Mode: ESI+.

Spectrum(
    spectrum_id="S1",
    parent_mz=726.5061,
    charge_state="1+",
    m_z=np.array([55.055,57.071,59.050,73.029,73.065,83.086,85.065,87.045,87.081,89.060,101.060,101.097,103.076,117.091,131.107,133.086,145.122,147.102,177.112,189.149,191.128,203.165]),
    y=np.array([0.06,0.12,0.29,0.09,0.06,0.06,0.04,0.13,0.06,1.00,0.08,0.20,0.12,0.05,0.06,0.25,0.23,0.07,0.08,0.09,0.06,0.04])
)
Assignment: Ranked ion formulas (unconfirmed): C40H73NO8P+ (score 0.59, explains 73%). Top candidate: [M+H]+ of C40H72NO8P. If C40H73NO8P+: fragments: 203.165 C11H23O3+, 191.128 C9H19O4+, 189.149 C10H21O3+, 147.102 C7H15O3+, 145.122 C8H17O2+, 131.107 C7H15O2+, 117.091 C6H13O2+, 103.076 C5H11O2+, 101.097 C6H13O+, 101.060 C5H9O2+, 87.081 C5H11O+, 87.045 C4H7O2+, 85.065 C5H9O+, 83.086 C6H11+, 73.065 C4H9O+, 73.029 C3H5O2+, 59.050 C3H7O+, 57.071 C4H9+, 55.055 C4H7+. Observed at 126 s.

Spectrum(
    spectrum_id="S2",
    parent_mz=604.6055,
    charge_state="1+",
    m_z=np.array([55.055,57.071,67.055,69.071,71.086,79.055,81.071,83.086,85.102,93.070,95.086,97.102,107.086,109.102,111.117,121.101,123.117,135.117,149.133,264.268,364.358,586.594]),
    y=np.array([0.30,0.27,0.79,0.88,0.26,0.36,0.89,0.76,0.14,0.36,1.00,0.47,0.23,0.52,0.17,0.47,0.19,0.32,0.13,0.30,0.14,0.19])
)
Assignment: Tentative composition C40H78NO2+. (p = 0.78). Observed at 961 s.
Peaks: 55.055: C4H7+; 57.071: C4H9+; 67.055: C5H7+; 69.071: C5H9+; 71.086: C5H11+; 79.055: C6H7+; 81.071: C6H9+; 83.086: C6H11+; 85.102: C6H13+; 93.070: C7H9+; 95.086: C7H11+; 97.102: C7H13+; 107.086: C8H11+; 109.102: C8H13+; 111.117: C8H15+; 121.101: C9H13+; 123.117: C9H15+; 135.117: C10H15+; 149.133: C11H17+; 364.358: C24H46NO+; 586.594: C40H76NO+ loss of H2O

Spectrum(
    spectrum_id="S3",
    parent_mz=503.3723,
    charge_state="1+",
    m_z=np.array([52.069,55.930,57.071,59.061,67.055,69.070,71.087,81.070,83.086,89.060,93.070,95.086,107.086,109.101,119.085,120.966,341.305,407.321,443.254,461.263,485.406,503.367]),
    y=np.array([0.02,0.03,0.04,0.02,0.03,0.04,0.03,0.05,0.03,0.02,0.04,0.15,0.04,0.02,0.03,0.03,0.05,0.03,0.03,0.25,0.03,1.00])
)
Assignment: Fragments with one fitting formula: 107.086 C8H11+, 95.086 C7H11+, 93.070 C7H9+, 89.060 C4H9O2+, 83.086 C6H11+, 81.070 C6H9+, 69.070 C5H9+, 67.055 C5H7+, 59.061 C2H7N2+. Observed at 307 s.

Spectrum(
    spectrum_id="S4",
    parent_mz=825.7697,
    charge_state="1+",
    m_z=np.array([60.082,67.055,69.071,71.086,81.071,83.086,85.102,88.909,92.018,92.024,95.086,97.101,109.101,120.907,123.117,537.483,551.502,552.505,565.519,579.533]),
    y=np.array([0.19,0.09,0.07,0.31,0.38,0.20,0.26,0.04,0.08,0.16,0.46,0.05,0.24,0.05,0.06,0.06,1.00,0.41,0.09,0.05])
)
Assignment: Fragments with one fitting formula: 109.101 C8H13+, 95.086 C7H11+, 92.024 C4H2N3+, 85.102 C6H13+, 83.086 C6H11+, 81.071 C6H9+, 71.086 C5H11+, 69.071 C5H9+, 67.055 C5H7+, 60.082 C3H10N+. Observed at 1238 s.

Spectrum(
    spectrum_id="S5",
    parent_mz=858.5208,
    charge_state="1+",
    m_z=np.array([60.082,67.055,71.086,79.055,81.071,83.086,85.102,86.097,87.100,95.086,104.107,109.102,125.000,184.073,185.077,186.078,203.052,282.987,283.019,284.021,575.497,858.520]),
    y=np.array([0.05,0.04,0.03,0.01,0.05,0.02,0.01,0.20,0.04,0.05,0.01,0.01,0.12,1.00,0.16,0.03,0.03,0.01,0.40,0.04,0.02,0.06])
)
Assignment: Fragments with one fitting formula: 95.086 C7H11+, 86.097 C5H12N+, 81.071 C6H9+, 60.082 C3H10N+. Observed at 686 s.

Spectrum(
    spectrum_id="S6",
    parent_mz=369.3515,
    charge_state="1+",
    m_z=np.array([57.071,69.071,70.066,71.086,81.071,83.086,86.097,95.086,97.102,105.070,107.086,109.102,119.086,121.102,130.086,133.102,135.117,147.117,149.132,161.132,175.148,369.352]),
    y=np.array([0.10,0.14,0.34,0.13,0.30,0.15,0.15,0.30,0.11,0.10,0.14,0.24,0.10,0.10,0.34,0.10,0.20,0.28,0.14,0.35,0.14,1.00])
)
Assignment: Fragments with one fitting formula: 147.117 C11H15+, 135.117 C10H15+, 133.102 C10H13+, 130.086 C6H12NO2+, 121.102 C9H13+, 119.086 C9H11+, 109.102 C8H13+, 107.086 C8H11+, 105.070 C8H9+, 97.102 C7H13+, 95.086 C7H11+, 86.097 C5H12N+, 83.086 C6H11+, 81.071 C6H9+, 71.086 C5H11+, 70.066 C4H8N+, 69.071 C5H9+. Often a marker: 86.097 (leucine or isoleucine immonium), 70.066 (proline immonium); isomers are possible. Observed at 363 s.

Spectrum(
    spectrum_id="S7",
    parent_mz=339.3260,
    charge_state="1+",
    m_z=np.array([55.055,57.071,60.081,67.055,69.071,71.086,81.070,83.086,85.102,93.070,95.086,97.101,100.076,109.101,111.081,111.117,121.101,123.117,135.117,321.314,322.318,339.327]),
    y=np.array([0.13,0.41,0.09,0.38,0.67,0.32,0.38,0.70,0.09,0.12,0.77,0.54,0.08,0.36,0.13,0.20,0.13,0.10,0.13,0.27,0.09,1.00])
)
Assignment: [M+H-H2O]+ of C22H44O3; a weak lead is 8-hydroxydocosanoic acid, CCCCCCCCCCCCCCC(O)CCCCCCC(=O)O or something close to it. Class: Fatty Acyls. (p = 0.51). Observed at 388 s.
Peaks: 55.055: C4H7+; 57.071: C4H9+; 67.055: C5H7+; 69.071: C5H9+; 71.086: C5H11+; 81.070: C6H9+; 83.086: C6H11+; 85.102: C6H13+; 93.070: C7H9+; 95.086: C7H11+; 97.101: C7H13+; 109.101: C8H13+; 111.081: C7H11O+; 111.117: C8H15+; 121.101: C9H13+; 123.117: C9H15+; 135.117: C10H15+; 339.327: precursor

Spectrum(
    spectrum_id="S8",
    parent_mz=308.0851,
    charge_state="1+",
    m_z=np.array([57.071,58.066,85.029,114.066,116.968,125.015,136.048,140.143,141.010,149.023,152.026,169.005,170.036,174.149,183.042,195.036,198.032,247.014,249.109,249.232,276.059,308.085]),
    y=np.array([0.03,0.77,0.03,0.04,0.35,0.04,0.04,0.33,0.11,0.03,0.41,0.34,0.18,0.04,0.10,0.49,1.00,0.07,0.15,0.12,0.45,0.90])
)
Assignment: Precursor loses CH4O to 276.059. Observed at 106 s.

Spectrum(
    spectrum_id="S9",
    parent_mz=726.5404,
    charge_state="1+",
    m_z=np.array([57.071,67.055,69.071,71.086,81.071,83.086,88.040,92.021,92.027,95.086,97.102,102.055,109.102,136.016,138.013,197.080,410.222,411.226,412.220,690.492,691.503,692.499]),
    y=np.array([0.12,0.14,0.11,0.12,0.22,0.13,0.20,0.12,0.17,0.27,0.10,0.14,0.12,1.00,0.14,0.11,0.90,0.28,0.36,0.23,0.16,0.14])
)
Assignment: Fragments with one fitting formula: 109.102 C8H13+, 102.055 C4H8NO2+, 97.102 C7H13+, 95.086 C7H11+, 88.040 C3H6NO2+, 83.086 C6H11+, 81.071 C6H9+, 71.086 C5H11+, 69.071 C5H9+. Observed at 992 s.

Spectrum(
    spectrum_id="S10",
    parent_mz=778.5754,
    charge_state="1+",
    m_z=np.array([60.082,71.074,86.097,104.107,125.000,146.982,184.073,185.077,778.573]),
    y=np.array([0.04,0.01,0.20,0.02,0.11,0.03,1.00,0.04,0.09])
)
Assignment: Tentative composition C45H81NO7P+. Observed at 787 s.
Peaks: 86.097: C5H12N+; 125.000: C2H6O4P+; 184.073: C5H15NO4P+; 778.573: precursor

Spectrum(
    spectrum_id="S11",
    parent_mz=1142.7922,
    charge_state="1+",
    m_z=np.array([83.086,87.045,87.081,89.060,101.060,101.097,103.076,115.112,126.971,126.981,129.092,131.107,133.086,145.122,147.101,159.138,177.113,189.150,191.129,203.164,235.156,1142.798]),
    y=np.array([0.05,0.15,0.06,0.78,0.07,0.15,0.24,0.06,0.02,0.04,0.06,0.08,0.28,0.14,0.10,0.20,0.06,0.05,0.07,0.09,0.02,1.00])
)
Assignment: Fragments with one fitting formula: 159.138 C9H19O2+, 145.122 C8H17O2+, 133.086 C6H13O3+, 131.107 C7H15O2+, 129.092 C7H13O2+, 115.112 C7H15O+, 103.076 C5H11O2+, 101.097 C6H13O+, 101.060 C5H9O2+, 89.060 C4H9O2+, 87.081 C5H11O+, 87.045 C4H7O2+, 83.086 C6H11+. Often a marker: 133.086 (polyethylene glycol unit), 89.060 (polyethylene glycol unit); isomers are possible. Observed at 132 s.

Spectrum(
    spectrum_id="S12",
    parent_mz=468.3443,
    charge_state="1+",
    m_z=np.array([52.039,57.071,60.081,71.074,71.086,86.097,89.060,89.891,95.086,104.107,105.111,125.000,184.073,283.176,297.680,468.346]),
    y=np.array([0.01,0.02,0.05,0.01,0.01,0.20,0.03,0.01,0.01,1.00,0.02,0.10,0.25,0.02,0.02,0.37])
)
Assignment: Likely the lipid LPC O-15:0 (C23H50NO6P, [M+H]+). (p = 0.84). Observed at 230 s.
Peaks: 60.081: C3H10N+; 86.097: C5H12N+; 104.107: C5H14NO+; 125.000: C2H6O4P+; 468.346: precursor

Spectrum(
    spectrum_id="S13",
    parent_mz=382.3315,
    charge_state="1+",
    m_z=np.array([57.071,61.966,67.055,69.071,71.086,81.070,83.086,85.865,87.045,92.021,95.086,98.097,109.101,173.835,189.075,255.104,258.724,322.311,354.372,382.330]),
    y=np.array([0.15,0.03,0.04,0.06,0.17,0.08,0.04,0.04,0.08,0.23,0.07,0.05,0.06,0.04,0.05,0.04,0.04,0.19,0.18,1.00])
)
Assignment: Precursor loses C2H4O2 to 322.311. Fragments with one fitting formula: 109.101 C8H13+, 98.097 C6H12N+, 95.086 C7H11+, 87.045 C4H7O2+, 83.086 C6H11+, 81.070 C6H9+, 71.086 C5H11+. Observed at 448 s.

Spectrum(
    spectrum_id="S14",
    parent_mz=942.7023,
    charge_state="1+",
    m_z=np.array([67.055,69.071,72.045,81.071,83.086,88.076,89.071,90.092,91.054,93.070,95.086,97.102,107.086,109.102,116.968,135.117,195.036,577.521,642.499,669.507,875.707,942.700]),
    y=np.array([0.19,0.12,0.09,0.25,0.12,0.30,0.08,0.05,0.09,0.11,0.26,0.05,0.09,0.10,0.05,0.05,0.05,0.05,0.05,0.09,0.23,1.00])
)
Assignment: Fragments with one fitting formula: 135.117 C10H15+, 109.102 C8H13+, 107.086 C8H11+, 97.102 C7H13+, 95.086 C7H11+, 93.070 C7H9+, 91.054 C7H7+, 90.092 C4H12NO+, 89.071 C3H9N2O+, 88.076 C4H10NO+, 83.086 C6H11+, 81.071 C6H9+, 72.045 C3H6NO+, 69.071 C5H9+, 67.055 C5H7+. Often a marker: 91.054 (benzyl or tropylium); isomers are possible. Observed at 1082 s.

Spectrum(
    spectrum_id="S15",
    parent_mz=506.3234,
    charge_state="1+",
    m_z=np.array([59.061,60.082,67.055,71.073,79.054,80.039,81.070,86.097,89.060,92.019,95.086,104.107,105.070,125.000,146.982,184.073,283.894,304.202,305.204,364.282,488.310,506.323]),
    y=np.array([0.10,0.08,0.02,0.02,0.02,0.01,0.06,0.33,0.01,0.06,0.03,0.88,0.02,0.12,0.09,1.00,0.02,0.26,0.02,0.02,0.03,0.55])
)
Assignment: Ion C25H49NO7P+, likely [M+H]+ of C25H48NO7P; structure open. Class: Glycerophospholipids. (p = 0.96). Observed at 190 s.
Peaks: 60.082: C3H10N+; 81.070: C6H9+; 86.097: C5H12N+; 104.107: C5H14NO+; 125.000: C2H6O4P+; 184.073: C5H15NO4P+; 506.323: precursor

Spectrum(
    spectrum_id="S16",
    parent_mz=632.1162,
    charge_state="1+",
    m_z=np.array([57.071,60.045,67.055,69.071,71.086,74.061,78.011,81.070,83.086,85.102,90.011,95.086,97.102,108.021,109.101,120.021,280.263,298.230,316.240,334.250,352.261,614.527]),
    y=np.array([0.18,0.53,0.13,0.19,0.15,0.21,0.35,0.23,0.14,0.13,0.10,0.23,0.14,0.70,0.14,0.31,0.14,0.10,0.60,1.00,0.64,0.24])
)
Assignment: Fragments with one fitting formula: 109.101 C8H13+, 97.102 C7H13+, 95.086 C7H11+, 85.102 C6H13+, 83.086 C6H11+, 81.070 C6H9+, 74.061 C3H8NO+, 71.086 C5H11+, 69.071 C5H9+, 67.055 C5H7+. Observed at 932 s.

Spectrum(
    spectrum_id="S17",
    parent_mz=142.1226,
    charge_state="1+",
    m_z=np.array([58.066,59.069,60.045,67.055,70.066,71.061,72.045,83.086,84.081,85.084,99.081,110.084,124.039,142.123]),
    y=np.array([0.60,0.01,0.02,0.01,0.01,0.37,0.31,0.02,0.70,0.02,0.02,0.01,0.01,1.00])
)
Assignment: Ion C8H16NO+, likely [M+H]+ of C8H15NO; structure open. (p = 0.72). Observed at 1279 s.
Peaks: 58.066: C3H8N+ loss of C5H8O; 72.045: C3H6NO+ loss of C5H10; 84.081: C5H10N+ loss of C3H6O; 142.123: precursor

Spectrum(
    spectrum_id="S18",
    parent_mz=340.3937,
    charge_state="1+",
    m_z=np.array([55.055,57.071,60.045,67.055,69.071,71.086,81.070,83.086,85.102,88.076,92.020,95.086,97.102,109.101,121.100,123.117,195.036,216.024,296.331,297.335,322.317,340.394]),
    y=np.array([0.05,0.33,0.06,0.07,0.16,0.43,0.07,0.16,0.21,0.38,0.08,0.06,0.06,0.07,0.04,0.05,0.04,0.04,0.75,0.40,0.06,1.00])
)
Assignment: Tentative composition C23H50N+. Observed at 557 s.

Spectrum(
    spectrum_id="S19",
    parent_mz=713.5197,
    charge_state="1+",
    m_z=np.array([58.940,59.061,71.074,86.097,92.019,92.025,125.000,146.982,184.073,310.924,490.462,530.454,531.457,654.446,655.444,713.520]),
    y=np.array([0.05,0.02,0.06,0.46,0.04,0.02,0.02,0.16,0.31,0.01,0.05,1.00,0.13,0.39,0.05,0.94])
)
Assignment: Ion formula C37H75N2NaO7P+; adduct and structure open. Observed at 603 s.

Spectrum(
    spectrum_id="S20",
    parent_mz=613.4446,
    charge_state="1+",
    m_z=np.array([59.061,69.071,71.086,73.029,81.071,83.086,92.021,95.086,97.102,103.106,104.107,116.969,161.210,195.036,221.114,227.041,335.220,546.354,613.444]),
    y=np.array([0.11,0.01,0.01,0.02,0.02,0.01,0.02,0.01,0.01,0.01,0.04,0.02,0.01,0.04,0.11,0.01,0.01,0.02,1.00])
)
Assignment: Tentative composition C36H62NaO6+. Another ion of the same compound would help confirm this. Observed at 343 s.

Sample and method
Source: Homo sapiens
Mass spectrometer: Q-Exactive MS
Study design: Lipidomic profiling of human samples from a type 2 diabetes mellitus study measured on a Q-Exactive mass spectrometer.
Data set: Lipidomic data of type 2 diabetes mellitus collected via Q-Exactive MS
